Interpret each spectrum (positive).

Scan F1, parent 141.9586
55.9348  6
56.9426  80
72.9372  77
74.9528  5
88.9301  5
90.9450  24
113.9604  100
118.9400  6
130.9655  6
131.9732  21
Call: Likely inorganic or metal-containing ion. Confidence 0.80. Observed at 239 s.

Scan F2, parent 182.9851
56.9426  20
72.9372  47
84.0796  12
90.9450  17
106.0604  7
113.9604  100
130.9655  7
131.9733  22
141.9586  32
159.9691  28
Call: Likely inorganic or metal-containing ion. Confidence 0.80. Observed at 240 s.

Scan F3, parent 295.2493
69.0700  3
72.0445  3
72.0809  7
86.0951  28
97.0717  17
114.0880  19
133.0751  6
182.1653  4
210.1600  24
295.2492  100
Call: Fragments with one fitting formula: 72.0809 C4H10N+, 72.0445 C3H6NO+, 69.0700 C5H9+. Formula: undetermined. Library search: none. Observed at 241 s.

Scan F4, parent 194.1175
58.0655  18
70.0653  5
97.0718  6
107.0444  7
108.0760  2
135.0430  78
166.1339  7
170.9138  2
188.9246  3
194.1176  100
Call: Ion formula probably C11H16NO2+. The call may need more than this one scan. Confidence 0.77. Observed at 241 s.
Candidates for C11H15NO2 [M+H]+, with the chance of each: Butyl 4-aminobenzoate, CCCCOC(=O)c1ccc(N)cc1, p=0.21 | pentyl pyridine-4-carboxylate, CCCCCOC(=O)c1ccncc1, p=0.05 | none of these, p=0.74
Peak assignments: 58.0655 = C3H8N+ | 70.0653 = C4H8N+ | 135.0430 = C8H7O2+ loss of C3H9N | 194.1176 = C11H16NO2+ precursor

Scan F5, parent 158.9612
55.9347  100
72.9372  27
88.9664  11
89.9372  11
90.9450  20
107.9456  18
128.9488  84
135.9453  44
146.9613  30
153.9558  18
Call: Likely inorganic or metal-containing ion. Confidence 0.80. Observed at 242 s.

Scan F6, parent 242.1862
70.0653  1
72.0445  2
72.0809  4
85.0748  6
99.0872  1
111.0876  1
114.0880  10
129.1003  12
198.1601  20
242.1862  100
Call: Fragments with one fitting formula: 72.0809 C4H10N+, 72.0445 C3H6NO+. Formula: undetermined. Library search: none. Observed at 242 s.

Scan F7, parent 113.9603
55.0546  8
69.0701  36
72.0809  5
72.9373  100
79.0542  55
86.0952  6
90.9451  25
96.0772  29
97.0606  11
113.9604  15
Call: Formula: undetermined. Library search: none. Observed at 243 s.

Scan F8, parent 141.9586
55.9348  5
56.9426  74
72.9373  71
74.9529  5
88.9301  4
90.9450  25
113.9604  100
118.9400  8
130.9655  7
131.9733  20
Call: Likely inorganic or metal-containing ion. Confidence 0.80. Observed at 244 s.

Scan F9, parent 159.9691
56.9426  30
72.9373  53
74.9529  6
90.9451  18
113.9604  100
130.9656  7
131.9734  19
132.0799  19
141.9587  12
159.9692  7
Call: Likely inorganic or metal-containing ion. Confidence 0.80. Observed at 244 s.

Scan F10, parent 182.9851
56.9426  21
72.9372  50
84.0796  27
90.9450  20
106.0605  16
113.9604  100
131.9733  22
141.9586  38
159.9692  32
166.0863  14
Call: Likely inorganic or metal-containing ion. This scan alone may not settle the call. Confidence 0.78. Observed at 245 s.

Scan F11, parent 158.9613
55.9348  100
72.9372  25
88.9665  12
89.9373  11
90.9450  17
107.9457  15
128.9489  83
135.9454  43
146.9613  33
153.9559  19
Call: Likely inorganic or metal-containing ion. Confidence 0.80. Observed at 246 s.

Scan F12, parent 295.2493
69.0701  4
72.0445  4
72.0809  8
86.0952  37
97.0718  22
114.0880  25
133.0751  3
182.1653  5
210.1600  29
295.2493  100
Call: Fragments with one fitting formula: 72.0809 C4H10N+, 72.0445 C3H6NO+, 69.0701 C5H9+. Formula: undetermined. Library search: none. Observed at 246 s.

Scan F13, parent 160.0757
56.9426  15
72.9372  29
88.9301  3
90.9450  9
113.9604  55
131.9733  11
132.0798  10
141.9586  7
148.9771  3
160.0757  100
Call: Ion formula probably C10H10NO+. The call may need more than this one scan. Some main peaks are unassigned, so the spectrum may be mixed. Observed at 247 s.

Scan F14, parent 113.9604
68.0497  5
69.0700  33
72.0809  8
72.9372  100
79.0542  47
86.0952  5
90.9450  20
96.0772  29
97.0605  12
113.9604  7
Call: Formula: undetermined. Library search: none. Observed at 248 s.

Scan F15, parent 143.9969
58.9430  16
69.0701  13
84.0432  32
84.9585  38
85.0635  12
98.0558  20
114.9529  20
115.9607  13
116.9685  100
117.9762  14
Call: Formula: undetermined. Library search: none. Observed at 248 s.

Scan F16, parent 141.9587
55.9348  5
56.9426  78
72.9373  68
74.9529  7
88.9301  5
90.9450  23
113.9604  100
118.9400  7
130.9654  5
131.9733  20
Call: Likely inorganic or metal-containing ion. Confidence 0.80. Observed at 249 s.

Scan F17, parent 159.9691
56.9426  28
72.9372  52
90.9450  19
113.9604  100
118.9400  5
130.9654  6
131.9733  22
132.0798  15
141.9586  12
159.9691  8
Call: Likely inorganic or metal-containing ion. Confidence 0.80. Observed at 249 s.

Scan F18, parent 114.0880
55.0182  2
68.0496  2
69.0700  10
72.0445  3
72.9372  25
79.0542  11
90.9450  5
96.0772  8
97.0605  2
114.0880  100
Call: Neutral losses: H2O to 96.0772. Formula: undetermined. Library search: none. Observed at 252 s.

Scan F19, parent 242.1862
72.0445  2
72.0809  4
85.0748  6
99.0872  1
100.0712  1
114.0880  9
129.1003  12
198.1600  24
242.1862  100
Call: Fragments with one fitting formula: 72.0809 C4H10N+, 72.0445 C3H6NO+. Formula: undetermined. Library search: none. Observed at 252 s.

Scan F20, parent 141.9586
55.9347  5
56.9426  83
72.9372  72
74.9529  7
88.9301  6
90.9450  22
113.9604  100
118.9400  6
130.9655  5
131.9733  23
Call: Likely inorganic or metal-containing ion. Confidence 0.80. Observed at 254 s.

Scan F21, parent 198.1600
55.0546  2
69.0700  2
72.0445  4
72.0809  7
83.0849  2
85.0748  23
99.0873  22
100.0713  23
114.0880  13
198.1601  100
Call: Ion formula probably C10H20N3O+. This scan alone may not settle the call. Observed at 255 s.

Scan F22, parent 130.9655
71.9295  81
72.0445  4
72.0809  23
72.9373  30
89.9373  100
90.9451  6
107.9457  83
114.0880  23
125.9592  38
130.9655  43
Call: Likely inorganic or metal-containing ion. Confidence 0.80. Observed at 256 s.

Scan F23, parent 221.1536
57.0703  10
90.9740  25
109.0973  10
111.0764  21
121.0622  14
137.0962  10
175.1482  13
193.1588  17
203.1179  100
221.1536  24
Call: The ion is C14H21O2+. Some main peaks are unassigned, so the spectrum may be mixed. Observed at 256 s.

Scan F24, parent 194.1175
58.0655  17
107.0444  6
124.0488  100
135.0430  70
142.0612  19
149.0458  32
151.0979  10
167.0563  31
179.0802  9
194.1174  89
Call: Ion formula probably C11H16NO2+. Observed at 256 s.

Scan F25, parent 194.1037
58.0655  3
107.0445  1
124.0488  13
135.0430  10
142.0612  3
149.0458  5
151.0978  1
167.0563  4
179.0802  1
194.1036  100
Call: Likely formula C8H11N5O ([M+H]+, ion C8H12N5O+). Observed at 257 s.

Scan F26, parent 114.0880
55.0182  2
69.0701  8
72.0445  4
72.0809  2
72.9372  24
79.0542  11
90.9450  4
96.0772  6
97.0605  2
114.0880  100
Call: Neutral losses: H2O to 96.0772. Formula: undetermined. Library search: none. Observed at 257 s.

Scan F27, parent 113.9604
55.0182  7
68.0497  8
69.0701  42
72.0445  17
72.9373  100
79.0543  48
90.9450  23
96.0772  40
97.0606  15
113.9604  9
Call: Formula: undetermined. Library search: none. Observed at 258 s.

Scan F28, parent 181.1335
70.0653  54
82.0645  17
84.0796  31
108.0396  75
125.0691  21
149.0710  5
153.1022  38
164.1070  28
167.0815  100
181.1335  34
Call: Ion formula probably C10H17N2O+. Observed at 258 s.

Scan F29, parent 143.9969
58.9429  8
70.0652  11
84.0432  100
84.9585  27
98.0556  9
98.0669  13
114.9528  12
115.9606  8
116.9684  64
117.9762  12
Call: Formula: undetermined. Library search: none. Observed at 258 s.

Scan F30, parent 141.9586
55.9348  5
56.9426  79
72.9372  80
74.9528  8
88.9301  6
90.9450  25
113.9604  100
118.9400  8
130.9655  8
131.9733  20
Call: Likely inorganic or metal-containing ion. Confidence 0.80. Observed at 258 s.

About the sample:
Species: Caenorhabditis elegans
MS platform: Q Exactive HF
Sample metadata: material: spent medium (exo-metabolome); genotype: cest-33 mutant; method: positive ion mode
Project: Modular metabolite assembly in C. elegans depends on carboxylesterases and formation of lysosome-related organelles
